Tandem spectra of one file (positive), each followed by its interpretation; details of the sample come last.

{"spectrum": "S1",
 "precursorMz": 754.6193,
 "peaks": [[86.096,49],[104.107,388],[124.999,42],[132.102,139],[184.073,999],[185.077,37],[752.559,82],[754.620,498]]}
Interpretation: Low-mass fragments fit 132.102 C6H14NO2+, 104.107 C5H14NO+. No formula scored well. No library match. Retention 1096 s.

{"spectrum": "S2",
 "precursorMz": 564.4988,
 "peaks": [[81.070,85,"C6H9+"],[94.065,102,"C6H8N+"],[95.085,124,"C7H11+"],[105.069,71,"C8H9+"],[109.101,73,"C8H13+"],[119.085,75,"C9H11+"],[121.101,72,"C9H13+"],[250.252,86,"C17H32N+"],[262.253,922,"C18H32N+"],[263.256,198],[266.247,129,"C17H32NO+"],[280.263,242,"C18H34NO+"],[510.469,69,"C35H60NO+ (loss of 3 H2O)"],[528.478,239,"C35H62NO2+ (loss of 2 H2O)"],[529.482,87],[546.489,999,"C35H64NO3+ (loss of H2O)"],[547.491,319],[548.496,61]]}
Interpretation: Probably Cer 35:3;O3, C35H65NO4, as [M+H]+. Retention 1115 s.

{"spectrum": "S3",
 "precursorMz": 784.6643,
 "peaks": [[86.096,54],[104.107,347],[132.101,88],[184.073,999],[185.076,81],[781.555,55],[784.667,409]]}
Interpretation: Low-mass fragments fit 104.107 C5H14NO+, 86.096 C5H12N+. No formula scored well. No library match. Retention 1119 s.

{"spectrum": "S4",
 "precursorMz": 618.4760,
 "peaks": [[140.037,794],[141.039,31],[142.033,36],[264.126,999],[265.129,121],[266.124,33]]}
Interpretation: Ranked ion formulas (unconfirmed): C34H68NO6S+ 0.47. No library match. Retention 1296 s.

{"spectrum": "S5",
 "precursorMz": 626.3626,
 "peaks": [[129.048,45,"C5H9N2S+"],[141.048,183,"C6H9N2S+"],[143.063,70,"C6H11N2S+"],[191.179,52],[199.053,65],[248.121,40],[262.137,59,"C14H20N3S+"],[292.112,77],[362.284,52],[363.289,43,"C23H39O3+"],[504.341,617],[505.344,210],[506.343,50],[548.330,132,"C33H46N3O2S+ (loss of C2H6O3)"],[549.333,47],[608.351,999,"C35H50N3O4S+ (loss of H2O)"],[609.354,405],[610.355,103]]}
Interpretation: Best ion formula, uncertain: C35H52N3O5S+. Retention 1459 s.

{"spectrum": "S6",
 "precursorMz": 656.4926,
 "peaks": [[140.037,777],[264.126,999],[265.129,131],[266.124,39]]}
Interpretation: Ranked ion formulas (unconfirmed): C37H70NO6S+ 0.08. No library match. Retention 1464 s.

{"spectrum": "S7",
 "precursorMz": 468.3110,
 "peaks": [[95.086,64,"C7H11+"],[109.101,50,"C8H13+"],[138.055,106,"C7H8NO2+"],[152.071,196,"C8H10NO2+"],[164.071,274,"C9H10NO2+"],[166.086,362,"C9H12NO2+"],[178.086,130,"C10H12NO2+"],[191.179,91],[192.102,41,"C11H14NO2+"],[204.102,95,"C12H14NO2+"],[206.117,46,"C12H16NO2+"],[218.117,41,"C13H16NO2+"],[230.117,61,"C14H16NO2+"],[270.149,121,"C17H20NO2+ (loss of C12H22O2)"],[284.165,57,"C18H22NO2+ (loss of C11H20O2)"],[408.290,223,"C27H38NO2+ (loss of C2H4O2)"],[409.293,75],[468.311,999,"precursor"]]}
Interpretation: Likely formula C29H41NO4 ([M+H]+, ion C29H42NO4+). Likely class: Prenol lipids. Retention 1478 s.

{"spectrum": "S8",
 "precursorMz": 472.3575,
 "peaks": [[95.086,42,"C7H11+"],[105.070,64,"C8H9+"],[109.101,38,"C8H13+"],[184.112,138,"C13H14N+"],[191.179,96],[198.128,74,"C14H16N+"],[210.127,180,"C15H16N+"],[212.143,212,"C15H18N+"],[213.146,40],[224.144,71,"C16H18N+"],[238.159,86,"C17H20N+"],[250.159,40,"C18H20N+"],[252.174,55,"C18H22N+"],[266.154,263,"C18H20NO+"],[267.157,60],[316.206,50,"C23H26N+ (loss of C10H20O)"],[454.347,93,"C33H44N+ (loss of H2O)"],[472.358,999,"precursor"]]}
Interpretation: Likely formula C33H45NO ([M+H]+, ion C33H46NO+). Retention 1485 s.
Possible structures for C33H45NO [M+H]+ (probability): CC1(C)CCCC2(C)C1CCC1(C)C3CCc4cn(CCc5ccccc5)cc4C3(C)C(=O)CC21 (in silico) (0.18) | not listed (0.82)

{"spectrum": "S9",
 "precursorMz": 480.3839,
 "peaks": [[108.080,46,"C7H10N+"],[150.128,100,"C10H16N+"],[164.143,89,"C11H18N+"],[176.143,190,"C12H18N+"],[178.159,252,"C12H20N+"],[190.159,64,"C13H20N+"],[216.174,64,"C15H22N+"],[242.190,57,"C17H24N+"],[282.220,78,"C20H28N+ (loss of C12H22O2)"],[420.362,124,"C30H46N+ (loss of C2H4O2)"],[480.382,999,"precursor"]]}
Interpretation: Best ion formula, uncertain: C32H50NO2+. Likely class: Prenol lipids. Retention 1490 s.

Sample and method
Sample origin: Hyrtios (sponge)
This injection: material: frozen sponge tissue; method: C18 reversed phase, positive ESI, Bruker ImpactII Qq-TOF; setting: Solomon Islands; extract: dichloromethane-methanol (1:1)
Project: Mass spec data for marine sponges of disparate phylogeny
Tags: Marine sponge, Natural products
Accession: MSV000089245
